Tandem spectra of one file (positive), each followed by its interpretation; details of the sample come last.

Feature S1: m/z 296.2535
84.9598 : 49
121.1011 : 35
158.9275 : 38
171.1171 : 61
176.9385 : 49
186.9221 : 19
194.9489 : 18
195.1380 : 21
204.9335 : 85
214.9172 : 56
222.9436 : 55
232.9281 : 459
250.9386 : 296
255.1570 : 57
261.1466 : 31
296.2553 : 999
Reads as inorganic or metal-containing ion. tR 8.5 min.

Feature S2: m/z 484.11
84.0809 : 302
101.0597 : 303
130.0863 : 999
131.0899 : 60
Low-mass fragments fit 84.0809 C5H10N+. Possible markers: 84.0809 (lysine or pipecolate immonium). tR 8.6 min.

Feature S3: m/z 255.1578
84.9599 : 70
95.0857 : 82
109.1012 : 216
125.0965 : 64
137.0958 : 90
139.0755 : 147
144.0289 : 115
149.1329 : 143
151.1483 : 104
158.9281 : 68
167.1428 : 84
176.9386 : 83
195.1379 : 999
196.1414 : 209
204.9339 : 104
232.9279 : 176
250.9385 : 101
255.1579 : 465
Low-mass fragments fit 151.1483 C11H19+, 149.1329 C11H17+, 125.0965 C8H13O+, 109.1012 C8H13+, 95.0857 C7H11+. tR 8.5 min.

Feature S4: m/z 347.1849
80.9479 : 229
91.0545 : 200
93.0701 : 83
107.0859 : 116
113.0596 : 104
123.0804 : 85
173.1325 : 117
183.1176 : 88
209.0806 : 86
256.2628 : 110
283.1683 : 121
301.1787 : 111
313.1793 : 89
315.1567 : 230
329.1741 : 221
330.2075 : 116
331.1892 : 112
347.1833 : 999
Low-mass fragments fit 173.1325 C13H17+, 107.0859 C8H11+, 93.0701 C7H9+, 91.0545 C7H7+. Possible markers: 91.0545 (benzyl or tropylium). tR 8.7 min.

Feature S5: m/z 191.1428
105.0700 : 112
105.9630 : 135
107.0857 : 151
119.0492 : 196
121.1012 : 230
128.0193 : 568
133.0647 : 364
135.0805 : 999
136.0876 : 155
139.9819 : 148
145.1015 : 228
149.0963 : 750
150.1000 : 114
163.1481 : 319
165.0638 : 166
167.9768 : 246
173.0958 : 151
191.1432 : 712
Low-mass fragments fit 163.1481 C12H19+, 149.0963 C10H13O+, 145.1015 C11H13+, 121.1012 C9H13+, 107.0857 C8H11+, 105.0700 C8H9+. tR 8.5 min.

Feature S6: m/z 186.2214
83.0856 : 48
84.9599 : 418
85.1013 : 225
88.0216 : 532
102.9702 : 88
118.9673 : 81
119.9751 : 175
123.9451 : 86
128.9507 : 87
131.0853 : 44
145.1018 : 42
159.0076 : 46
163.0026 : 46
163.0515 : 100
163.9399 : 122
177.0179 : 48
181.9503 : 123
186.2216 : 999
Low-mass fragments fit 85.1013 C6H13+. tR 8.7 min.

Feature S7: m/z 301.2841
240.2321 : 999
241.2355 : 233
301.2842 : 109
Unassigned. tR 8.7 min.

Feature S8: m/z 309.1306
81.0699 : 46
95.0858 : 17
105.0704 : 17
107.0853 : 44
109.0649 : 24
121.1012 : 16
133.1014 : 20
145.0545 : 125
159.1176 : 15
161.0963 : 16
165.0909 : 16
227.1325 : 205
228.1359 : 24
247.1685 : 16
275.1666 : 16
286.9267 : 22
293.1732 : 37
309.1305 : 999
Low-mass fragments fit 159.1176 C12H15+, 133.1014 C10H13+, 121.1012 C9H13+, 109.0649 C7H9O+, 107.0853 C8H11+, 105.0704 C8H9+, 95.0858 C7H11+, 81.0699 C6H9+. tR 8.5 min.

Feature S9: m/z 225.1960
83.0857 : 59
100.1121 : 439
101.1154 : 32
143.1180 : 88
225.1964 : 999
Low-mass fragments fit 143.1180 C7H15N2O+, 100.1121 C6H14N+, 83.0857 C6H11+. tR 8.5 min.

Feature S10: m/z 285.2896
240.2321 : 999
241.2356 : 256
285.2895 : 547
Unknown. tR 8.7 min.

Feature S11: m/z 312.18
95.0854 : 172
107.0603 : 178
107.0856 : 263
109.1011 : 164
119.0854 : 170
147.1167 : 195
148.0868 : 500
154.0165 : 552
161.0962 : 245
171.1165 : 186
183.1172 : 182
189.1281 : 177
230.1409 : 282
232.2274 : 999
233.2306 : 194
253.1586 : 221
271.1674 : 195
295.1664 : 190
Low-mass fragments fit 148.0868 C8H10N3+, 147.1167 C11H15+, 119.0854 C9H11+, 109.1011 C8H13+, 107.0856 C8H11+, 107.0603 C6H7N2+, 95.0854 C7H11+. tR 8.6 min.

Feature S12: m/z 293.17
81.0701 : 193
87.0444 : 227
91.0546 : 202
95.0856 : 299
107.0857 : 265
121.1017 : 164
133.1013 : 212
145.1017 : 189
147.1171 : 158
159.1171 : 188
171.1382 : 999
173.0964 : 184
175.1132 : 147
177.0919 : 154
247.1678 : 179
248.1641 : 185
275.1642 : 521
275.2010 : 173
Low-mass fragments fit 159.1171 C12H15+, 147.1171 C11H15+, 145.1017 C11H13+, 133.1013 C10H13+, 121.1017 C9H13+, 107.0857 C8H11+, 95.0856 C7H11+, 91.0546 C7H7+, 87.0444 C4H7O2+, 81.0701 C6H9+. Possible markers: 91.0546 (benzyl or tropylium). tR 8.7 min.

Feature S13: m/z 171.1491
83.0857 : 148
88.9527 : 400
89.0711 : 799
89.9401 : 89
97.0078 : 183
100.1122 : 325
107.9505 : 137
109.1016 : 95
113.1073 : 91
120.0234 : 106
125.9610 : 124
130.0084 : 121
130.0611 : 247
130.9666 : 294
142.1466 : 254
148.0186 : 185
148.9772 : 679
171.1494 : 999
Low-mass fragments fit 113.1073 C6H13N2+, 109.1016 C8H13+, 100.1122 C6H14N+, 89.0711 C3H9N2O+, 83.0857 C6H11+. tR 8.4 min.

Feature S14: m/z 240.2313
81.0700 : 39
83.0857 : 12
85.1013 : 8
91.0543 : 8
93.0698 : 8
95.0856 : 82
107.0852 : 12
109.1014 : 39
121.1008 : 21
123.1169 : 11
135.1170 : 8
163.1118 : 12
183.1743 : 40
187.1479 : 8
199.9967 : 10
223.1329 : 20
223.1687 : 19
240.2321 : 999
Low-mass fragments fit 123.1169 C9H15+, 109.1014 C8H13+, 95.0856 C7H11+, 85.1013 C6H13+, 83.0857 C6H11+, 81.0700 C6H9+. tR 8.5 min.

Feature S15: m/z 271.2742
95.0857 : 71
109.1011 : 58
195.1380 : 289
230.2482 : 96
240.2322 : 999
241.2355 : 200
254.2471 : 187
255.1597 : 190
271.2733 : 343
Not annotated. tR 8.6 min.

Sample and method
Source given for the study: environmental samples
MS platform: Q Exactive
Preparation in this study: Seawater extracted on PPL solid-phase cartridges, eluted with methanol; LC-MS/MS in positive mode on a Q Exactive.
Method: positive mode
Extract: PPL solid-phase extraction
Material: seawater dissolved organic matter
Dataset: Marine DOM Hawaii K-Bay Survey
Tags: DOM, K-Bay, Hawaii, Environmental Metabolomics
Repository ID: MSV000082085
